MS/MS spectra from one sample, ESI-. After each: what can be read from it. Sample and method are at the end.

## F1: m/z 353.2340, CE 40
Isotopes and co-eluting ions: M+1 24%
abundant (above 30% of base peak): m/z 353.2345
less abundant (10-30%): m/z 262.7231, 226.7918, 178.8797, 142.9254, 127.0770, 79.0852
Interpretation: Ion formula C20H33O5-; adduct and structure open. This scan alone may not settle the call. RT = 12.1 min

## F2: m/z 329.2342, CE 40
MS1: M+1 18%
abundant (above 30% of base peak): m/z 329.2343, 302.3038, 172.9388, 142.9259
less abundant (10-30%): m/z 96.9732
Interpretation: Ion formula probably C18H33O5-. Some main peaks are unassigned, so the spectrum may be mixed. RT = 12.2 min

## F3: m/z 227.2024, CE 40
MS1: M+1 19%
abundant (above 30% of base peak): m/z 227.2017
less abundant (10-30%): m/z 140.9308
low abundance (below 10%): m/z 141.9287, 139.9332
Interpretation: Ion formula probably C14H27O2-. RT = 12.2 min

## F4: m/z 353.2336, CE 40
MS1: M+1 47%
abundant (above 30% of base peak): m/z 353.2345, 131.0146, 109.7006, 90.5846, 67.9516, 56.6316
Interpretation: Ion formula probably C20H33O5-. This scan alone may not settle the call. RT = 12.2 min

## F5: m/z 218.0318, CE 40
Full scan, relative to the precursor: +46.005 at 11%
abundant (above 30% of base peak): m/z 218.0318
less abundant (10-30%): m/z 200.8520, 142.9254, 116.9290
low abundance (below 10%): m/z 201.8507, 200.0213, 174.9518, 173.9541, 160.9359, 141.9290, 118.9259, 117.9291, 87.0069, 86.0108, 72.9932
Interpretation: Reads as inorganic or metal-containing ion. RT = 12.2 min

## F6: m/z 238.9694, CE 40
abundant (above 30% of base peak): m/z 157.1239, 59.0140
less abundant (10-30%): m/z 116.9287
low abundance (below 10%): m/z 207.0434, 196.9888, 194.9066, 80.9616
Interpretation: Not annotated. The spectrum may be mixed. RT = 12.1 min

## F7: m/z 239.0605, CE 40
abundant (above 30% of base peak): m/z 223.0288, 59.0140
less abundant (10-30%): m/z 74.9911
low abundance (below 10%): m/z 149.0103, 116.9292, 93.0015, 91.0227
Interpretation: Candidate ion formulas, none certain: C8H15O6S- (59% of fragment height). The first would be C8H16O6S as [M-H]-. If C8H15O6S-: fragment formulas: 223.0288 C7H11O6S-, 149.0103 C4H5O6-, 93.0015 C2H5O2S-, 91.0227 C3H7OS-, 74.9911 C2H3OS-, 59.0140 C2H3O2-. The spectrum may be mixed. RT = 12.2 min

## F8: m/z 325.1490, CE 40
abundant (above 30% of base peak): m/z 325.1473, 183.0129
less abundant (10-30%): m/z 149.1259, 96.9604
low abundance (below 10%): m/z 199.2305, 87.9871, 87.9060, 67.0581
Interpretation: Candidate ion formulas, none certain: C17H25O4S- (40% of fragment height). RT = 12.2 min

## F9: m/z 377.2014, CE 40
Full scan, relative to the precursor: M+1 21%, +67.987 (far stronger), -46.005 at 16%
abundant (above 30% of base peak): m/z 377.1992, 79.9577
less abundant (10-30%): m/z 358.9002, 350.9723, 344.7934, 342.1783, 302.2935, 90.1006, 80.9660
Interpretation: Ion formula C18H33O6S-; adduct and structure open. This scan alone may not settle the call. RT = 12.2 min

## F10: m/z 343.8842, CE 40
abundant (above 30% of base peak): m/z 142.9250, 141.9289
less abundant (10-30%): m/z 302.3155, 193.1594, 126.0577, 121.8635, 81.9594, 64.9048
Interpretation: Reads as inorganic or metal-containing ion. RT = 12.2 min

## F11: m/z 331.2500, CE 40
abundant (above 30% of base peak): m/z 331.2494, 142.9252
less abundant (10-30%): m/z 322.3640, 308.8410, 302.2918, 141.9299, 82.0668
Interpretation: Ion formula probably C18H35O5-. Another ion of the same compound would help confirm this. Some main peaks are unassigned, so the spectrum may be mixed. The spectrum may be mixed. RT = 12.1 min

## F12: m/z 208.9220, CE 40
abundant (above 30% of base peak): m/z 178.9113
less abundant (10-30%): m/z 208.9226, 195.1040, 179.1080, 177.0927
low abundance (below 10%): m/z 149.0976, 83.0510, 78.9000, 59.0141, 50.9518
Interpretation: Reads as inorganic or metal-containing ion. This scan alone may not settle the call. The spectrum may be mixed. RT = 12.2 min

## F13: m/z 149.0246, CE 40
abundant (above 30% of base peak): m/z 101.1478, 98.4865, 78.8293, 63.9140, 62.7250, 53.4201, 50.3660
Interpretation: Ion formula probably C8H5O3-. This scan alone may not settle the call. Some main peaks are unassigned, so the spectrum may be mixed. RT = 12.2 min

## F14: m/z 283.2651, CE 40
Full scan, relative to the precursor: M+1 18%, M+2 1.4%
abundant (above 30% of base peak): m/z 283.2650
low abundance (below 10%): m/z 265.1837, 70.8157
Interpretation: Ion formula probably C18H35O2-. This scan alone may not settle the call. RT = 12.2 min

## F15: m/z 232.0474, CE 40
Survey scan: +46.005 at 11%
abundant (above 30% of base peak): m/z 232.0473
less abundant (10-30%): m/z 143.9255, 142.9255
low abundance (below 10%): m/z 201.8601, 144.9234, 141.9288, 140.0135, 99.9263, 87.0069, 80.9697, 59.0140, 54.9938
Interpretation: Reads as inorganic or metal-containing ion. RT = 12.2 min

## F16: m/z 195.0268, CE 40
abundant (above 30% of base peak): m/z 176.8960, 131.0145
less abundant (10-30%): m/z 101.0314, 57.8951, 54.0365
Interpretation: Reads as inorganic or metal-containing ion. This scan alone may not settle the call. RT = 12.2 min

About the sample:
Species: Mus musculus
Acquired on: Thermo Q Exactive HF hybrid Orbitrap
Preparation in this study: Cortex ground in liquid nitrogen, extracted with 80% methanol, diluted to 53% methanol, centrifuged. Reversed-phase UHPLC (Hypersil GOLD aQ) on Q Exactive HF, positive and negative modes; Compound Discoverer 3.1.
Sample metadata: material: anterior cingulate cortex; genotype: wild type; strain: C57 (wild-type control for Shank3b); treatment: WT; sample source: Anterior Cingulate Cortex
Project: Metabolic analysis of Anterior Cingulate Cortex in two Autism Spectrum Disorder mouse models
